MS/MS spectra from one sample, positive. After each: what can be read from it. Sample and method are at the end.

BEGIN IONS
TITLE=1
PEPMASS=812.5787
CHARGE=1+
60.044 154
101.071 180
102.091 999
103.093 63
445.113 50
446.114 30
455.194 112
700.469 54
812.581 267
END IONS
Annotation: By mass alone: 101.071 C4H9N2O+, 60.044 C2H6NO+. RT = 7.8 min

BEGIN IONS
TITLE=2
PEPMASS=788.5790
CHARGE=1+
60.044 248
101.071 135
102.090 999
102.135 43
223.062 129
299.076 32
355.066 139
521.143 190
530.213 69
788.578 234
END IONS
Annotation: By mass alone: 101.071 C4H9N2O+, 60.044 C2H6NO+. RT = 7.9 min

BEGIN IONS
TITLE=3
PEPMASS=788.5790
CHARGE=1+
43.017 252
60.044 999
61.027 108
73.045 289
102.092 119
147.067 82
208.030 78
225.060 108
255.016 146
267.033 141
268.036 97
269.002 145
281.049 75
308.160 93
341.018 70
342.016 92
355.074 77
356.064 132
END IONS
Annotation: By mass alone: 102.092 C5H12NO+, 61.027 C2H5O2+, 60.044 C2H6NO+, 43.017 C2H3O+. RT = 7.8 min

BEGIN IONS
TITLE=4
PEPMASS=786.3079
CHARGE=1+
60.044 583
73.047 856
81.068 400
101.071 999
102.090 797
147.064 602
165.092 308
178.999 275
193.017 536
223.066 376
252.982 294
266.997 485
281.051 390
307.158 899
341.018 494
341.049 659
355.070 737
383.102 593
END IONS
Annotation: By mass alone: 101.071 C4H9N2O+, 60.044 C2H6NO+. RT = 7.8 min

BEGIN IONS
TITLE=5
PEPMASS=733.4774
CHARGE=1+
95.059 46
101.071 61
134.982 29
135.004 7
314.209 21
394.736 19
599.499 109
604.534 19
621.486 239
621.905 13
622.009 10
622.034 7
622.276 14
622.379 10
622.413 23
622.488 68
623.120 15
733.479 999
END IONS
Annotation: Best ion formula, uncertain: C42H70O8P+. (p = 0.53). RT = 7.9 min.
Fragment ions: 599.499 C39H67O4+ (loss of C3H3O4P); 621.486 C41H65O4+ (loss of CH5O4P); 733.479 C42H70O8P+ precursor
Possible structures for C42H69O8P [M+H]+ (probability): CCC=CCC=CCC=CCC=CCCCCCCC(=O)OC(COC(=O)CCCCCCCC=CCC=CCC=CCC)COP(=O)(O)OC: 0.17; CCC=CCC=CCC=CCC=CCCCCCCCCC(=O)OC(COC(=O)CCCCCC=CCC=CCC=CCC)COP(=O)(O)OC: 0.11; CCC=CCC=CCC=CCC=CCCCCC(=O)OC(COC(=O)CCCCCCCCCC=CCC=CCC=CCC)COP(=O)(O)OC: 0.06; CCC=CCC=CCC=CCC=CCC=CCCCCCC(=O)OC(COC(=O)CCCCCCCC=CCC=CCCC)COP(=O)(O)OC: 0.05; CCC=CCC=CCC=CCC=CCC=CCCCC(=O)OC(COC(=O)CCCCCCCC=CCC=CCCCCC)COP(=O)(O)OC: 0.04; other: 0.57

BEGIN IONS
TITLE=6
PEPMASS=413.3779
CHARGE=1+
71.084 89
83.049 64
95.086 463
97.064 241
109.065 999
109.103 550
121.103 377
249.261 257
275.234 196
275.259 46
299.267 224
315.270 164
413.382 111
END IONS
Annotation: Ion C29H49O+, likely [M+H]+ of C29H48O; structure open. RT = 7.9 min

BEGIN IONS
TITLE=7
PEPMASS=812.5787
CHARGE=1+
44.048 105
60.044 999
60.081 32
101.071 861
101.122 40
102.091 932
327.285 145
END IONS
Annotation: By mass alone: 101.071 C4H9N2O+, 60.044 C2H6NO+. RT = 7.9 min

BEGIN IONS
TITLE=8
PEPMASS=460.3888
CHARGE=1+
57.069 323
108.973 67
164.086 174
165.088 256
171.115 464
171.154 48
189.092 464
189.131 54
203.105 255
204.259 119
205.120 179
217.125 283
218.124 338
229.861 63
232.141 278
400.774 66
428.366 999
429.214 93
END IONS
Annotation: Best ion formula, uncertain: C30H51O3+. What was isolated is the M+1 isotope of that ion. RT = 7.9 min

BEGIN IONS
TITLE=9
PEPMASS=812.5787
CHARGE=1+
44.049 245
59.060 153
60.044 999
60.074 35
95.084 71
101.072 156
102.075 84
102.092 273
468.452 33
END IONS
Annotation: By mass alone: 95.084 C7H11+, 60.044 C2H6NO+, 59.060 C2H7N2+, 44.049 C2H6N+. RT = 7.8 min

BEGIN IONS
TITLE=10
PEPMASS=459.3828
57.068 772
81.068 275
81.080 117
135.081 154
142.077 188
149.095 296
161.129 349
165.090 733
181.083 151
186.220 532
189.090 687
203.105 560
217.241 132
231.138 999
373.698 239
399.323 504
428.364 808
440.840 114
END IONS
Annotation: Best ion formula, uncertain: C30H51O3+. (p = 0.88). RT = 7.9 min.
Fragment ions: 135.081 C9H11O+; 142.077 C11H10+•; 165.090 C10H13O2+; 189.090 C12H13O2+; 203.105 C13H15O2+; 231.138 C15H19O2+; 399.323 C27H43O2+ (loss of C3H8O); 428.364 C29H48O2+•

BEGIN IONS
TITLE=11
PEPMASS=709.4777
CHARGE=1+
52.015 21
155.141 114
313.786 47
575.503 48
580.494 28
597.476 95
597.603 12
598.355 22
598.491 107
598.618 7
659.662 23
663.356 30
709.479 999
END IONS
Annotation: Best ion formula, uncertain: C38H71NaO8P+. RT = 7.8 min

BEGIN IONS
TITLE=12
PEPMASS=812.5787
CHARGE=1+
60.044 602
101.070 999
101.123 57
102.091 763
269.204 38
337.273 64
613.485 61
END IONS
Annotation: By mass alone: 101.070 C4H9N2O+, 60.044 C2H6NO+. RT = 7.9 min

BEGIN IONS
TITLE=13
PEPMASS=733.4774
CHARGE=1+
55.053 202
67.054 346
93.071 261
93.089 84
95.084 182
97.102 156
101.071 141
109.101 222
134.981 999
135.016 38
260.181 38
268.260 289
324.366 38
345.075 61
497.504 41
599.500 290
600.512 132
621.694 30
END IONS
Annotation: Ion C40H71NaO8P+, likely [M+Na]+ of C40H71O8P; structure open. This scan alone may not settle the call. (p = 0.73). RT = 7.8 min.
Fragment ions: 67.054 C5H7+; 95.084 C7H11+; 97.102 C7H13+; 109.101 C8H13+; 134.981 CH5NaO4P+; 600.512 C39H68O4+•
Possible structures for C40H71O8P [M+Na]+ (probability): CCC=CCC=CCC=CCC=CCCC(=O)OC(COC(=O)CCCCCCCCCCCCCCCCCCC)COP(=O)(O)OC: 0.13; other: 0.87

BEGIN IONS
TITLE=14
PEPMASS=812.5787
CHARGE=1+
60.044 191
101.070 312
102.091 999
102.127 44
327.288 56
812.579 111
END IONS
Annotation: By mass alone: 102.091 C5H12NO+, 101.070 C4H9N2O+, 60.044 C2H6NO+. RT = 7.9 min

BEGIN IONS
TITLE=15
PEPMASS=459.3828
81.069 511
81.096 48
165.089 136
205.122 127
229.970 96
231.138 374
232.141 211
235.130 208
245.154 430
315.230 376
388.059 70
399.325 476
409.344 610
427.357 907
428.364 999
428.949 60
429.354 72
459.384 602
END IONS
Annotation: Best ion formula, uncertain: C30H51O3+. (p = 0.89). RT = 7.9 min.
Fragment ions: 81.069 C6H9+; 205.122 C13H17O2+; 231.138 C15H19O2+; 245.154 C16H21O2+; 315.230 C21H31O2+ (loss of C9H20O); 399.325 C27H43O2+ (loss of C3H8O); 409.344 C29H45O+ (loss of CH6O2); 427.357 C29H47O2+ (loss of CH4O); 428.364 C29H48O2+•; 459.384 C30H51O3+ precursor

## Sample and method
Source: Thapsia garganica
Preparation in this study: Tissues snap frozen, stored at -20C, extracted and analysed by LC-MS on an Agilent 6545 Q-TOF.
Project: Thapsia Chemical Defense
